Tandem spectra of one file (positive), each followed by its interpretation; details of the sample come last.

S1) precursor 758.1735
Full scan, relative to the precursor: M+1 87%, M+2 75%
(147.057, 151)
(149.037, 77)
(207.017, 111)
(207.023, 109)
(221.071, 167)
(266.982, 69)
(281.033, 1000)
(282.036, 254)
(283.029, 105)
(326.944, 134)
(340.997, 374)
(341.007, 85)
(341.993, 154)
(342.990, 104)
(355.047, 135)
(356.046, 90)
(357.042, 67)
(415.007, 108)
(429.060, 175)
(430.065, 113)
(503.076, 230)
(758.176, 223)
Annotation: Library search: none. Formula: undetermined. Observed at 0.8 min. Energy setting: 15.

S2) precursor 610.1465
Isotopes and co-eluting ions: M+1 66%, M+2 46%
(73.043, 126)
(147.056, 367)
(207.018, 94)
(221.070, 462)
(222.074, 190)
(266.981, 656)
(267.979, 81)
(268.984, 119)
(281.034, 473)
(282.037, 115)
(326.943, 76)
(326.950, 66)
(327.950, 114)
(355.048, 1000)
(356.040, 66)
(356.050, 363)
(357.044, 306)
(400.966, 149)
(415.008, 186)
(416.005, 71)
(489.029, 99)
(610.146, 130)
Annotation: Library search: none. Formula candidates: C30H29NO11P+ (score 0.32, explains 96%). Observed at 0.8 min. Energy setting: 15.

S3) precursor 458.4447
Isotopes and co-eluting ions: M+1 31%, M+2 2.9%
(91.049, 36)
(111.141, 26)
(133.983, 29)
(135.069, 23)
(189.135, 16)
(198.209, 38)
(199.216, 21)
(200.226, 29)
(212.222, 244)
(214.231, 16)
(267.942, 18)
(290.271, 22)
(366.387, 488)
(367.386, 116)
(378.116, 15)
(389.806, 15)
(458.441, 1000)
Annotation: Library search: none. Formula candidates: C30H56N3+ (score 0.12, explains 47%). Observed at 0.8 min. Energy setting: 15.

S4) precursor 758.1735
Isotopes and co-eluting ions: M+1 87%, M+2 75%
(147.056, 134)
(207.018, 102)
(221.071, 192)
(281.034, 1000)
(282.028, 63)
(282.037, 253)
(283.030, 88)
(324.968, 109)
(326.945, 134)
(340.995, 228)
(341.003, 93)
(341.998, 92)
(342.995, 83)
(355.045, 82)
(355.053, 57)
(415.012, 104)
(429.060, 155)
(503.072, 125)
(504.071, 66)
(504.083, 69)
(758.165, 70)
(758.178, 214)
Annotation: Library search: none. Formula: undetermined. Observed at 0.8 min. Energy setting: 15.

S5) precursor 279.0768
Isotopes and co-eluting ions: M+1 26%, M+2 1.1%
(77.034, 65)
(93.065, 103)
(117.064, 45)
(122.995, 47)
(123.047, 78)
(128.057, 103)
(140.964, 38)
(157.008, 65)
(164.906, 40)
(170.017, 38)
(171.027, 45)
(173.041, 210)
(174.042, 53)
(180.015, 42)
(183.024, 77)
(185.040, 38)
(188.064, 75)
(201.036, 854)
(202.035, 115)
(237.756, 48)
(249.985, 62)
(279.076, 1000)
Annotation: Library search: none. Formula candidates: C13H15N2O3S+ (score 0.09, explains 85%). Low-mass fragments fit 117.064 C4H9N2O2+. Observed at 0.8 min. Energy setting: 15.

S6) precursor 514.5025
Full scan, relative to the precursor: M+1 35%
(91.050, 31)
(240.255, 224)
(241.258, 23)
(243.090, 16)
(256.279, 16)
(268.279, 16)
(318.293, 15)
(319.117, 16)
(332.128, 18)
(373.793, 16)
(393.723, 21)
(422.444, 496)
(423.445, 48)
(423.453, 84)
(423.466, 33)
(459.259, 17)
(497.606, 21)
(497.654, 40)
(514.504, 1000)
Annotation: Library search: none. Formula: undetermined. Observed at 0.9 min. Energy setting: 15.

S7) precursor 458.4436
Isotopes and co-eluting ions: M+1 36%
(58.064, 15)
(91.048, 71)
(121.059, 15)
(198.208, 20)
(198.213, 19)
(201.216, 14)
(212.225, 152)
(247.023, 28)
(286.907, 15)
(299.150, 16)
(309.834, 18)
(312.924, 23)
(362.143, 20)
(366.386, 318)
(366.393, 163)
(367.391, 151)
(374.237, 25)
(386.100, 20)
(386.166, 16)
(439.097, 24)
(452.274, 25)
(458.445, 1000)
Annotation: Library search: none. Formula candidates: C30H56N3+ (score 0.10, explains 49%). Observed at 0.9 min. Energy setting: 15.

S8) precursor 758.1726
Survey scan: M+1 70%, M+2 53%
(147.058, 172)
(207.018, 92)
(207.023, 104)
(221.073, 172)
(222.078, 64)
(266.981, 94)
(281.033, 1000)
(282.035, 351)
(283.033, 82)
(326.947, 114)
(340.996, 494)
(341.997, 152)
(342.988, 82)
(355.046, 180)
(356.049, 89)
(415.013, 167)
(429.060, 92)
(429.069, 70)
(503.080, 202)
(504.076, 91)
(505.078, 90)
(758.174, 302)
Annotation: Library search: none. Formula: undetermined. Observed at 0.9 min. Energy setting: 15.

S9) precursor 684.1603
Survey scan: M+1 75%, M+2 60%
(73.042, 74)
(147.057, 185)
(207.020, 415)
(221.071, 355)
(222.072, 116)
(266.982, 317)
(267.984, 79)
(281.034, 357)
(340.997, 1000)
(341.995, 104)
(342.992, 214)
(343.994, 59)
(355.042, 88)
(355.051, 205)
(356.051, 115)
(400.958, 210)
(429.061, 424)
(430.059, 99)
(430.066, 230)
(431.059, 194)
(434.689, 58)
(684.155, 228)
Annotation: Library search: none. Formula candidates: C36H31NO11P+ (score 0.27, explains 97%). Observed at 1.0 min. Energy setting: 15.

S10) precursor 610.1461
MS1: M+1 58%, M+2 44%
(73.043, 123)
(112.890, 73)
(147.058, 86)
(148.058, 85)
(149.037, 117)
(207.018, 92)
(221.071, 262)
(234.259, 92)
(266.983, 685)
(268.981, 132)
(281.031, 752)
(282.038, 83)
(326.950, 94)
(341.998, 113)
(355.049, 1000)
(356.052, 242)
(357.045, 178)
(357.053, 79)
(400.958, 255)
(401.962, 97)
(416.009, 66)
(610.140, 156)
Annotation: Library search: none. Formula candidates: C30H29NO11P+ (score 0.24, explains 89%). Observed at 1.1 min. Energy setting: 15.

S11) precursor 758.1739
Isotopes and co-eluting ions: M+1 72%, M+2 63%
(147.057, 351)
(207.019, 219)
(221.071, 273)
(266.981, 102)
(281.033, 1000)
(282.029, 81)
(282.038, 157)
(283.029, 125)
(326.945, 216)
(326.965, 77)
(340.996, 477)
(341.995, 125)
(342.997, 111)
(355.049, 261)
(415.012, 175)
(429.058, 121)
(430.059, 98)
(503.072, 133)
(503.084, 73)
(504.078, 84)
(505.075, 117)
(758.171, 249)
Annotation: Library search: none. Formula: undetermined. Observed at 1.2 min. Energy setting: 15.

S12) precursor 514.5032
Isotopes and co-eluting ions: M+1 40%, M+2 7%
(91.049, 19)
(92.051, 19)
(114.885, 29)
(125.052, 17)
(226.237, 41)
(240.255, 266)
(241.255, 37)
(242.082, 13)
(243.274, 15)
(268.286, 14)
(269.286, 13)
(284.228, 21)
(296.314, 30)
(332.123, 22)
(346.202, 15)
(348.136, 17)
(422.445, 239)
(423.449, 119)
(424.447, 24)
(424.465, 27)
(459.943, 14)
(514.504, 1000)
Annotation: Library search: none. Formula: undetermined. Observed at 1.2 min. Energy setting: 15.

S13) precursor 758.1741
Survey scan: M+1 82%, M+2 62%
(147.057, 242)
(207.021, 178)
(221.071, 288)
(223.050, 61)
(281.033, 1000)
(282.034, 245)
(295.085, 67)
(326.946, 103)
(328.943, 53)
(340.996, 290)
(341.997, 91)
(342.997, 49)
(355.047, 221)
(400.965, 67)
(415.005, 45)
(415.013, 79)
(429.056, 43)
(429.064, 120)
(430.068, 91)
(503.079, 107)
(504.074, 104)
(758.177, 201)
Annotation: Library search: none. Formula: undetermined. Observed at 1.3 min. Energy setting: 15.

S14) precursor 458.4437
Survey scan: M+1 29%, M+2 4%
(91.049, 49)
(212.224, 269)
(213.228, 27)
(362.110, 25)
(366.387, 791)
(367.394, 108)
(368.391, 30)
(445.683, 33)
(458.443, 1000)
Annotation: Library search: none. Formula candidates: C30H56N3+ (score 0.09, explains 44%). Observed at 1.3 min. Energy setting: 15.

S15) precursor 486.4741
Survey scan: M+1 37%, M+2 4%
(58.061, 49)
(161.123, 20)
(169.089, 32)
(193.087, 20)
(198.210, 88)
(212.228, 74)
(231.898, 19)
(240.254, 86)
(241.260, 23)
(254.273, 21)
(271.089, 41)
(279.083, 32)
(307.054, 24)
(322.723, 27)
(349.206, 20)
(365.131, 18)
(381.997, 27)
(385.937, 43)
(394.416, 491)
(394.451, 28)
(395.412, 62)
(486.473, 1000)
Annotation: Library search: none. Formula candidates: C32H60N3+ (score 0.14, explains 45%). Mass differences fit C3H9NO2 to 395.412. Observed at 1.3 min. Energy setting: 15.

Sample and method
MS platform: Waters SYNAPT G2-S
